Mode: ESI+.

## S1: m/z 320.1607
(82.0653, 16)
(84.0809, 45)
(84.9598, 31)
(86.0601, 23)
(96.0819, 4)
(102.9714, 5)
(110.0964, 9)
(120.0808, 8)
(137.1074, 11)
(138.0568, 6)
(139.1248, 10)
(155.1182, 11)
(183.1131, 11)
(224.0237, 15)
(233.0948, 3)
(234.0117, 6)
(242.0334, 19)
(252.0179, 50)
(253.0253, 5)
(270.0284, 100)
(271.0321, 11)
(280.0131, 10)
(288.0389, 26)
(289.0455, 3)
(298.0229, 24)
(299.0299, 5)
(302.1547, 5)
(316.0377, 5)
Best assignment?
The ion is C16H22N3O4+. This scan alone may not settle the call. Some main peaks are unassigned, so the spectrum may be mixed. RT = 126 s

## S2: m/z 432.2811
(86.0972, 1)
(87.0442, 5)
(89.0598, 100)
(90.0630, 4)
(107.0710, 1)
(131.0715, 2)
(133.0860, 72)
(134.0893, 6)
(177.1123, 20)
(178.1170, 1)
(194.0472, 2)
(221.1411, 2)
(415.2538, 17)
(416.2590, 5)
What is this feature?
Likely Nonaethylene glycol, OCCOCCOCCOCCOCCOCCOCCOCCOCCO (C18H38O10, [M+NH4]+). Likely class: Organooxygen compounds. RT = 126 s.
Peak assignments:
  87.0442 C4H7O2+
  89.0598 C4H9O2+ (piece *CCOCCO)
  133.0860 C6H13O3+ (piece *CCOCCOCCO)
  177.1123 C8H17O4+ (piece *CCOCCOCCOCCO)
  415.2538 C18H39O10+ loss of NH3
Possible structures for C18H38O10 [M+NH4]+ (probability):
  0.88 Nonaethylene glycol, OCCOCCOCCOCCOCCOCCOCCOCCOCCO
  0.12 something else

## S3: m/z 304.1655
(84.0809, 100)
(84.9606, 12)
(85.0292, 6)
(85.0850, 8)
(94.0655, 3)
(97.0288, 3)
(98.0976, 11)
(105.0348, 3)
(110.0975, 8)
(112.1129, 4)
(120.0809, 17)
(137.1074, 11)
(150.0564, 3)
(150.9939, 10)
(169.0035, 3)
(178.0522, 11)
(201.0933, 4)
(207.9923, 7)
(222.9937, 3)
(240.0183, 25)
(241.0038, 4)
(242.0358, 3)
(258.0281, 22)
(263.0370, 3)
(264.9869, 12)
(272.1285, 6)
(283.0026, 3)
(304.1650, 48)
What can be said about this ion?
Likely formula C16H21N3O3 ([M+H]+, ion C16H22N3O3+). This scan alone may not settle the call. RT = 127 s.
Peak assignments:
  84.0809 C5H10N+
  85.0292 C4H5O2+
  110.0975 C7H12N+ loss of C9H10N2O3
  120.0809 C8H10N+ loss of C8H12N2O3
  137.1074 C8H13N2+ loss of C8H9NO3
  304.1650 C16H22N3O3+ (precursor)
Possible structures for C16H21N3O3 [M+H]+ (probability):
  0.40 tryptophylvaline, CC(C)C(NC(=O)C(N)Cc1c[nH]c2ccccc12)C(=O)O
  0.08 Val-trp, CC(C)C(N)C(=O)NC(Cc1c[nH]c2ccccc12)C(=O)O
  0.52 something else

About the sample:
Sample origin: Zea mays
Instrument: Q-Exactive
Preparation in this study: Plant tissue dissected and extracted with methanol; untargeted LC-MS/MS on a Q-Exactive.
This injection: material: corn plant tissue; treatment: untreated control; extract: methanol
Title: Corn-Bacillus Interaction V
